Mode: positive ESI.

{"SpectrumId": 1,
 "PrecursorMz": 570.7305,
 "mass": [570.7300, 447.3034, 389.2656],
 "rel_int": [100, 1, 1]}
Likely inorganic or metal-containing ion. This scan alone may not settle the call. Estimated probability 0.78. RT = 10.0 min

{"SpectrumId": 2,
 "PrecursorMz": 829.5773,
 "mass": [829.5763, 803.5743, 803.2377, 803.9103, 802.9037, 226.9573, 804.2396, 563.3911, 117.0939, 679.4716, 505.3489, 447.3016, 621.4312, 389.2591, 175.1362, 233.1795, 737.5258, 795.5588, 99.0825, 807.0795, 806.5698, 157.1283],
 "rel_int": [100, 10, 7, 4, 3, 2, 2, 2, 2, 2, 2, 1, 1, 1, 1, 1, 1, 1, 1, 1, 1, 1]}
By mass alone: 99.0825 C6H11O+. RT = 10.1 min

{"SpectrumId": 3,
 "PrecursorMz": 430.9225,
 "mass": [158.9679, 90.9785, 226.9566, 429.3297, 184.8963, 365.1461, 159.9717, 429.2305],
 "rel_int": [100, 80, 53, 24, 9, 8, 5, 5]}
Likely inorganic or metal-containing ion. Estimated probability 0.80. RT = 10.3 min

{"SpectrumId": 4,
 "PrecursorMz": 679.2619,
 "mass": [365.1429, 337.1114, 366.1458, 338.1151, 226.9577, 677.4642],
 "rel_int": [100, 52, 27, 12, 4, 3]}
Unassigned. RT = 10.6 min

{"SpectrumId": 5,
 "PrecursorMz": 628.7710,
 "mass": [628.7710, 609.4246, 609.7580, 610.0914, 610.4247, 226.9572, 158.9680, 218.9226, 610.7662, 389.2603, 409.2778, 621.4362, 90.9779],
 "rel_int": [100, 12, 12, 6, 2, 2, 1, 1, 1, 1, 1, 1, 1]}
Likely inorganic or metal-containing ion. This scan alone may not settle the call. Estimated probability 0.56. RT = 10.6 min

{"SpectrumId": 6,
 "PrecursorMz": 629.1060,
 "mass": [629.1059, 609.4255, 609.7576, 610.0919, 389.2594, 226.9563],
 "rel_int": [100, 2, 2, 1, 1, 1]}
Likely inorganic or metal-containing ion. This scan alone may not settle the call. Estimated probability 0.62. RT = 10.6 min

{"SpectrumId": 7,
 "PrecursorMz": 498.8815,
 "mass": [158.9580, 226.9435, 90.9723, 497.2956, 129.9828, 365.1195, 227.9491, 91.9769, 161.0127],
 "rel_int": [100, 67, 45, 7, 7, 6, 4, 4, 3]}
Likely inorganic or metal-containing ion. This scan alone may not settle the call. Estimated probability 0.74. RT = 10.7 min

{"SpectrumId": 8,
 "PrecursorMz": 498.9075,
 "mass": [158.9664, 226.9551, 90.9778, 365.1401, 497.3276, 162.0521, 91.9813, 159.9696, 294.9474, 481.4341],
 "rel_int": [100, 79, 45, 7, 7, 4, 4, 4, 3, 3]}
Probably not a sample metabolite as such: salt cluster ion, C7H3O10F6Na6+. Estimated probability 0.96. RT = 10.9 min

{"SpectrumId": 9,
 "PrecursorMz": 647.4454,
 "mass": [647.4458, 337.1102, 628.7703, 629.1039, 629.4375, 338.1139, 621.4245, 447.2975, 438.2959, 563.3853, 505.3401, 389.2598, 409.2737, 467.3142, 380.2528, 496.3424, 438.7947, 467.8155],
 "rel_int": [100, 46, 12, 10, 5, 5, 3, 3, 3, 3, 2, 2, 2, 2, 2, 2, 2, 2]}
Ranked ion formulas (unconfirmed): C40H59N2O5+ (score 0.12, explains 74%). Precursor loses H2O to 629.4375. RT = 10.9 min

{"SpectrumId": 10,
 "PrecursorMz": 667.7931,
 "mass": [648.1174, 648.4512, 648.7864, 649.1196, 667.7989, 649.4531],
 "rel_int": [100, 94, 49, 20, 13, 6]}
Likely inorganic or metal-containing ion. This scan alone may not settle the call. Estimated probability 0.61. RT = 11.1 min

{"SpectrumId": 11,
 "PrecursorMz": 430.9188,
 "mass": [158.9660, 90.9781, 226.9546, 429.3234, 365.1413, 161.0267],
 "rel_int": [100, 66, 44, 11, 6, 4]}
Probably not a sample metabolite as such: salt cluster ion, C6H6O12Na7+. Estimated probability 0.84. RT = 11.3 min

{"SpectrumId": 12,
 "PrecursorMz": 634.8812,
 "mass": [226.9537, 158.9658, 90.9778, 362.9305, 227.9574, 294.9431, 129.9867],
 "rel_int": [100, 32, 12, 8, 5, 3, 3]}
Likely inorganic or metal-containing ion. Estimated probability 0.80. RT = 11.5 min

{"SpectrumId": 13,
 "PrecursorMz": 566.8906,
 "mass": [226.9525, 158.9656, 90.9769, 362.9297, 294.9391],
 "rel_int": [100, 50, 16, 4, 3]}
Likely inorganic or metal-containing ion. Estimated probability 0.80. RT = 11.6 min

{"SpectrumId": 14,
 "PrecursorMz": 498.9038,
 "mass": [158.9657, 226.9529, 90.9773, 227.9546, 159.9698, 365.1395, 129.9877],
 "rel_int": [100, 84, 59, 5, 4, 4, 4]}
Probably not a sample metabolite as such: salt cluster ion, C7H3O10F6Na6+. Estimated probability 0.96. RT = 11.7 min

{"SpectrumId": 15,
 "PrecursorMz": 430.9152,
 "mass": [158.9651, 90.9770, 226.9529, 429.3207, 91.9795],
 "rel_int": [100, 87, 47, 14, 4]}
Probably not a sample metabolite as such: salt cluster ion, C6H6O12Na7+. Estimated probability 0.84. RT = 11.9 min

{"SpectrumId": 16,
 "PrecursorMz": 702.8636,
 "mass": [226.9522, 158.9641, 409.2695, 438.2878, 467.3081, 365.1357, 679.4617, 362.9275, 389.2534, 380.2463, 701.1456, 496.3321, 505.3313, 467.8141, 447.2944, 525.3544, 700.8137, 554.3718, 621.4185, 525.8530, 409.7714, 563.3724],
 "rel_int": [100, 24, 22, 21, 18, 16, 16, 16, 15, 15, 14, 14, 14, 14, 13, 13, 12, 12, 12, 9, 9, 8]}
Probably not a sample metabolite as such: salt cluster ion, C7H14O21P2Na9+. This scan alone may not settle the call. Estimated probability 0.79. RT = 12.0 min

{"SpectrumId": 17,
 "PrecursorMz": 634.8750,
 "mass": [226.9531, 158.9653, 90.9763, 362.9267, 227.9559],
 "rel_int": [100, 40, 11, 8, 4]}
Likely inorganic or metal-containing ion. Estimated probability 0.80. RT = 12.0 min

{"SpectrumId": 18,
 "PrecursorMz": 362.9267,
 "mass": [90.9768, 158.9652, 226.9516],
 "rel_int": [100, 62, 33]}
Likely inorganic or metal-containing ion. Estimated probability 0.80. RT = 12.2 min

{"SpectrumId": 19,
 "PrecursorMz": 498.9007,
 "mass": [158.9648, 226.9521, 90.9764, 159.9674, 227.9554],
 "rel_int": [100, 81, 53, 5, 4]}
Probably not a sample metabolite as such: salt cluster ion, C7H3O10F6Na6+. Estimated probability 0.96. RT = 12.2 min

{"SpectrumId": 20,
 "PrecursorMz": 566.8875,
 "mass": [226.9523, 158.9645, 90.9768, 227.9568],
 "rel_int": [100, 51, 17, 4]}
Likely inorganic or metal-containing ion. Estimated probability 0.80. RT = 12.2 min

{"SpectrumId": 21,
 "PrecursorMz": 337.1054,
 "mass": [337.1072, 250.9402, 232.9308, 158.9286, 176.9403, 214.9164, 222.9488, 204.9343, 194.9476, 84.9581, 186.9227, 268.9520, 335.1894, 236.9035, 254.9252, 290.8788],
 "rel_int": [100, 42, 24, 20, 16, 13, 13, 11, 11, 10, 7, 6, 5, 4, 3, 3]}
Ion formula probably C18H18NaO5+. This ion alone may not settle the call. Some main peaks are unassigned, so the spectrum may be mixed. RT = 12.2 min

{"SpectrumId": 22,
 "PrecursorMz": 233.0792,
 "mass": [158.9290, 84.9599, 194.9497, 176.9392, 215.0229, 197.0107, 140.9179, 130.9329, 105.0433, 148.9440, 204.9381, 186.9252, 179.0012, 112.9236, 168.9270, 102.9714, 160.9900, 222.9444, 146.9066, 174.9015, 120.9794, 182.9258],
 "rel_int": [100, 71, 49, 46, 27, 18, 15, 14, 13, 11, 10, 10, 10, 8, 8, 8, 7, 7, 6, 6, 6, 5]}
Likely inorganic or metal-containing ion. Estimated probability 0.80. RT = 12.3 min

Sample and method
Species: Homo sapiens
MS platform: impact
Clinical group: type 1 diabetes
Method: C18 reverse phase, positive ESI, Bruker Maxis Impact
Material: feces
Extract: methanol-water (1:1)
Project: SEED Grants - - Fecal
MassIVE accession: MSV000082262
